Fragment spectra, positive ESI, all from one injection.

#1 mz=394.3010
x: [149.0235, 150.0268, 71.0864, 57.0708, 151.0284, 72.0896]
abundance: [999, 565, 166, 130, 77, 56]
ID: Ion formula C22H42NaO4+; adduct and structure open. The selected precursor is its M+1 isotope peak. Retention 750 s.

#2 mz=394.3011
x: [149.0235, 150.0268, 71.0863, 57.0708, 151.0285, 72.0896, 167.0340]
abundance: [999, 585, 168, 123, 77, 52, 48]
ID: Ion formula C22H42NaO4+; adduct and structure open. The selected precursor is its M+1 isotope peak. Retention 727 s.

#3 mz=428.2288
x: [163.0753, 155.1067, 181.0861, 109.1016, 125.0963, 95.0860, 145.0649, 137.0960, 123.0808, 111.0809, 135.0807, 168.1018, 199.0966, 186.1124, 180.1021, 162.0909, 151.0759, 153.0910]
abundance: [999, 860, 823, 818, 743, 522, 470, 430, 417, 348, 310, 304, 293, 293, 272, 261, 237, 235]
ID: Ion formula probably C21H34NO8+. Confidence 0.67. Retention 706 s.

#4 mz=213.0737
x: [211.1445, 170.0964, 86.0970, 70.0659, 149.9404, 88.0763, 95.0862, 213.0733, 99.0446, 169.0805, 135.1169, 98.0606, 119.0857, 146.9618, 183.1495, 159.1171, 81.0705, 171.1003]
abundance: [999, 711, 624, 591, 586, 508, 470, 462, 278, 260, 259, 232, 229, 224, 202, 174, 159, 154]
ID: By mass alone: 99.0446 C5H7O2+, 81.0705 C6H9+, 70.0659 C4H8N+. Retention 718 s.

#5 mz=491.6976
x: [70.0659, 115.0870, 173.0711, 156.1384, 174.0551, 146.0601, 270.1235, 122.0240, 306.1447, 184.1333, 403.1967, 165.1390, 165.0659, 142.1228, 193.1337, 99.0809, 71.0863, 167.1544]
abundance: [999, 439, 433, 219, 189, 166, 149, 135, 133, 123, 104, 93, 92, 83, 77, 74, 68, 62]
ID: By mass alone: 167.1544 C10H19N2+, 165.1390 C10H17N2+, 142.1228 C8H16NO+, 115.0870 C5H11N2O+, 99.0809 C6H11O+, 71.0863 C5H11+, 70.0659 C4H8N+. Retention 748 s.

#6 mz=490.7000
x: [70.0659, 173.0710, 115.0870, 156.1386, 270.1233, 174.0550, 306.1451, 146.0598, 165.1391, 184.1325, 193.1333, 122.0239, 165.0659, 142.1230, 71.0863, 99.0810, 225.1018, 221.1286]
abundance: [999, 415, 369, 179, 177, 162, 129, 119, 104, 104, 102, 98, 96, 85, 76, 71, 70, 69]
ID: By mass alone: 165.1391 C10H17N2+, 156.1386 C9H18NO+, 142.1230 C8H16NO+, 115.0870 C5H11N2O+, 99.0810 C6H11O+, 71.0863 C5H11+, 70.0659 C4H8N+. Retention 742 s.

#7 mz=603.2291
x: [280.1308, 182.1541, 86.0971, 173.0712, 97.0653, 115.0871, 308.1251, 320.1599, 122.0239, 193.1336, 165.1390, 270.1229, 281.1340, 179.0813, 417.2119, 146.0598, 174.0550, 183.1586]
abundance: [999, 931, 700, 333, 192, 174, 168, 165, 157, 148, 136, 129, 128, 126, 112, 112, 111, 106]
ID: By mass alone: 165.1390 C10H17N2+, 115.0871 C5H11N2O+, 97.0653 C6H9O+, 86.0971 C5H12N+. Retention 747 s.

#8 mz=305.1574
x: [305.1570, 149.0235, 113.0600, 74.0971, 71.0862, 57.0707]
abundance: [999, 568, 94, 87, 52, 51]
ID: By mass alone: 113.0600 C6H9O2+, 74.0971 C4H12N+, 71.0862 C5H11+, 57.0707 C4H9+. Retention 700 s.

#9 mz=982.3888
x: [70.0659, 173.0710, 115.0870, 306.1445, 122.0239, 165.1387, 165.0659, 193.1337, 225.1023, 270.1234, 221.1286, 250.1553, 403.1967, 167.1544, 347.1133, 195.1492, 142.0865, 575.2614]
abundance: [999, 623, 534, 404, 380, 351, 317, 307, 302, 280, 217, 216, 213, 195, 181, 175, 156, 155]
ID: By mass alone: 167.1544 C10H19N2+, 165.1387 C10H17N2+, 142.0865 C7H12NO2+, 115.0870 C5H11N2O+, 70.0659 C4H8N+. Retention 746 s.

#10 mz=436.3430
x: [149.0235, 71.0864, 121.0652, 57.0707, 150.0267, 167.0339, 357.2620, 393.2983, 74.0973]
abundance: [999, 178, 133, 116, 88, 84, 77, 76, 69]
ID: [M+NH4]+ of C26H42O4; probably Diisononyl phthalate, CC(C)CCCCCCOC(=O)c1ccccc1C(=O)OCCCCCCC(C)C or a near isomer. Likely class: Benzene and substituted derivatives. Confidence 0.83. Retention 678 s.
Structure candidates for C26H42O4 [M+NH4]+, most likely first: Diisononyl phthalate, CC(C)CCCCCCOC(=O)c1ccccc1C(=O)OCCCCCCC(C)C (0.39) | Bis(3,5,5-trimethylhexyl) phthalate, CC(CCOC(=O)c1ccccc1C(=O)OCCC(C)CC(C)(C)C)CC(C)(C)C (0.06) | Dinonyl phthalate, CCCCCCCCCOC(=O)c1ccccc1C(=O)OCCCCCCCCC (0.04) | not listed (0.51)

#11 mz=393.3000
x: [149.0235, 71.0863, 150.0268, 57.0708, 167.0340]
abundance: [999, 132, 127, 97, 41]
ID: Ion formula C22H42NaO4+; adduct and structure open. Retention 743 s.

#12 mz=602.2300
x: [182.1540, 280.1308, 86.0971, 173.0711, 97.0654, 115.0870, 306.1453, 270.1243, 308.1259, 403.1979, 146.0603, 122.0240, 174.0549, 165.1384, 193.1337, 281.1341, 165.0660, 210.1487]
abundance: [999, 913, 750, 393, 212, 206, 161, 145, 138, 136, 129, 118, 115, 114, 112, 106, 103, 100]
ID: By mass alone: 115.0870 C5H11N2O+, 97.0654 C6H9O+, 86.0971 C5H12N+. Ranked ion formulas (unconfirmed): C36H32N3O6+ (score 0.12, explains 89%). Retention 732 s.

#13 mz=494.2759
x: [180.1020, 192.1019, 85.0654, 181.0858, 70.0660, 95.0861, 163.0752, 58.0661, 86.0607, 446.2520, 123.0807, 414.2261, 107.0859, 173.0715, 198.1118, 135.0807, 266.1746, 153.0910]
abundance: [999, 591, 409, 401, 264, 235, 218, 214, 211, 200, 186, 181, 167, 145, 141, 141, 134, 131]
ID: Ion formula probably C26H40NO8+. Confidence 0.83. Retention 760 s.

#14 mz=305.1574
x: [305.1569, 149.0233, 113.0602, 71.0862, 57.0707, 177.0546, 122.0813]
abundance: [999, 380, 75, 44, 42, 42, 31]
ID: By mass alone: 122.0813 C4H12NO3+, 113.0602 C6H9O2+, 71.0862 C5H11+, 57.0707 C4H9+. Ranked ion formulas (unconfirmed): C12H26NaO7+ (score 0.18, explains 53%). Retention 753 s.

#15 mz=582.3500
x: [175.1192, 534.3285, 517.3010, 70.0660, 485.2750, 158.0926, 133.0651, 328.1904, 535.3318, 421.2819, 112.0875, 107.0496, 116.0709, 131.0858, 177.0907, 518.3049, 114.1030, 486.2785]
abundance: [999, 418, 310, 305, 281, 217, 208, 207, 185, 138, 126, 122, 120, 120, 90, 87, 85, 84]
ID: By mass alone: 158.0926 C6H12N3O2+, 131.0858 C10H11+, 116.0709 C5H10NO2+, 114.1030 C5H12N3+, 112.0875 C5H10N3+, 107.0496 C7H7O+, 70.0660 C4H8N+. Retention 647 s.

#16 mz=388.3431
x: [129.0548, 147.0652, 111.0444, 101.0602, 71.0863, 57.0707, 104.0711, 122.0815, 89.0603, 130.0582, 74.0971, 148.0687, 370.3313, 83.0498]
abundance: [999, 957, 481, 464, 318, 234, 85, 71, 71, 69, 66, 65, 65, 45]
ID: Likely Di(2-ethylhexyl) adipate, CCCCC(CC)COC(=O)CCCCC(=O)OCC(CC)CCCC (C22H42O4, [M+NH4]+). Likely class: Fatty Acyls. Confidence 0.77. Retention 735 s.
Structure candidates for C22H42O4 [M+NH4]+, most likely first: Di(2-ethylhexyl) adipate, CCCCC(CC)COC(=O)CCCCC(=O)OCC(CC)CCCC (0.77) | not listed (0.23)

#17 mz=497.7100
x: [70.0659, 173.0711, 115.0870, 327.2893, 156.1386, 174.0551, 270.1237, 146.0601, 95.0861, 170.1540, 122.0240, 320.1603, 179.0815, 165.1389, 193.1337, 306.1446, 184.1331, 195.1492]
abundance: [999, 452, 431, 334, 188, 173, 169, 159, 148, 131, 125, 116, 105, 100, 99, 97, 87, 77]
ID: By mass alone: 165.1389 C10H17N2+, 156.1386 C9H18NO+, 115.0870 C5H11N2O+, 95.0861 C7H11+, 70.0659 C4H8N+. Retention 768 s.

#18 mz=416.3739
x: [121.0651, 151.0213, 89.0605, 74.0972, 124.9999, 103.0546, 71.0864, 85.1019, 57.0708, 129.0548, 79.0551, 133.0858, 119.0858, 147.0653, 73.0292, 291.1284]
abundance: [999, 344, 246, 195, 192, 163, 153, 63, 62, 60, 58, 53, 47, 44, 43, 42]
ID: Ion formula probably C24H50NO4+. Likely class: Fatty Acyls. Confidence 0.76. Retention 714 s.
Structure candidates for C24H46O4 [M+NH4]+, most likely first: Dilauroyl peroxide, CCCCCCCCCCCC(=O)OOC(=O)CCCCCCCCCCC (0.28) | not listed (0.72)

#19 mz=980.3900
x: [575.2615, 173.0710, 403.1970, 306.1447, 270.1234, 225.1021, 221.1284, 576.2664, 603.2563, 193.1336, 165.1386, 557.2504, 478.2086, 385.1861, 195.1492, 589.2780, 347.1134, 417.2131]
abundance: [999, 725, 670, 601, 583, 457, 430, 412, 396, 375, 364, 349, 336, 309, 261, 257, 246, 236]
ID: By mass alone: 165.1386 C10H17N2+. Retention 746 s.

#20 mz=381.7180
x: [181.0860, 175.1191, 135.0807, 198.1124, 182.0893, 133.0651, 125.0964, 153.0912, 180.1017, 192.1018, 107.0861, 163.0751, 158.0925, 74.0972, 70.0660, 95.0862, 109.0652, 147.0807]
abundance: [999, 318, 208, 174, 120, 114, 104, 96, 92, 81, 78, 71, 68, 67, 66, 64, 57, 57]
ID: By mass alone: 158.0925 C6H12N3O2+, 135.0807 C9H11O+, 125.0964 C8H13O+, 109.0652 C7H9O+, 107.0861 C8H11+, 95.0862 C7H11+, 74.0972 C4H12N+, 70.0660 C4H8N+. Retention 668 s.

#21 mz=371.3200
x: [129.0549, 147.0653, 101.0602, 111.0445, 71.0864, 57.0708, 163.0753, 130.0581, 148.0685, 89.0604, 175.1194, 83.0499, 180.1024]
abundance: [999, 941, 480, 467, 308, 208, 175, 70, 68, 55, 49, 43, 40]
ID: By mass alone: 129.0549 C6H9O3+, 111.0445 C6H7O2+, 101.0602 C5H9O2+, 89.0604 C4H9O2+, 71.0864 C5H11+. Retention 648 s.

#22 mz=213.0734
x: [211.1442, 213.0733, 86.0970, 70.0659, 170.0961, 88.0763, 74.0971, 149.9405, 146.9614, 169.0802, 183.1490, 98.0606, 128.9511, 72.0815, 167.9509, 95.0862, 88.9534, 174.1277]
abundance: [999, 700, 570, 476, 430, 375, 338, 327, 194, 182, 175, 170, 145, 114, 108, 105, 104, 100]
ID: Not annotated. Retention 649 s.

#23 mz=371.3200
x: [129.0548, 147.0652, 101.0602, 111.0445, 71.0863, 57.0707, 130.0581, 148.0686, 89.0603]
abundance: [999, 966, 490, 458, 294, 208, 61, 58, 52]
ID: By mass alone: 129.0548 C6H9O3+, 111.0445 C6H7O2+, 101.0602 C5H9O2+, 89.0603 C4H9O2+, 71.0863 C5H11+, 57.0707 C4H9+. Retention 669 s.

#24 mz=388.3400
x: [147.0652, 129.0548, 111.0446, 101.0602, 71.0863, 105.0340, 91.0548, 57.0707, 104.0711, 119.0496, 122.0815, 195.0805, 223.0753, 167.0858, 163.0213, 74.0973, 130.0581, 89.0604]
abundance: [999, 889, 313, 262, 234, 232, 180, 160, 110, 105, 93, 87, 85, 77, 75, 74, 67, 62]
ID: By mass alone: 129.0548 C6H9O3+, 122.0815 C4H12NO3+, 111.0446 C6H7O2+, 104.0711 C4H10NO2+, 101.0602 C5H9O2+, 91.0548 C7H7+, 71.0863 C5H11+, 57.0707 C4H9+. Retention 713 s.

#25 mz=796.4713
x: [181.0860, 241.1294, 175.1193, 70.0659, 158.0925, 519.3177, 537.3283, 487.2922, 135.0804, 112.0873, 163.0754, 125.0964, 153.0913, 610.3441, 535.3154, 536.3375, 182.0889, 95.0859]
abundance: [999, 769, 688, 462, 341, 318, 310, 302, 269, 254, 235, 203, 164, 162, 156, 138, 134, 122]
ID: Ion formula probably C39H66N5O12+. Confidence 0.58. Retention 660 s.
Structure candidates for C39H65N5O12 [M+H]+, most likely first: dihydroonnamide A, C=C1CC(OC)(C(O)C(=O)NC2OCOC3C2OC(CC(O)CCCCCC=CC=CC(=O)NC(CCCNC(=N)N)C(=O)O)C(C)(C)C3OC)OC(C)C1C (0.33) | not listed (0.67)

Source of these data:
Source: Theonella swinhoei
Instrument: Q Exactive
Run details: strain: yellow chemotype; material: whole sponge
Title: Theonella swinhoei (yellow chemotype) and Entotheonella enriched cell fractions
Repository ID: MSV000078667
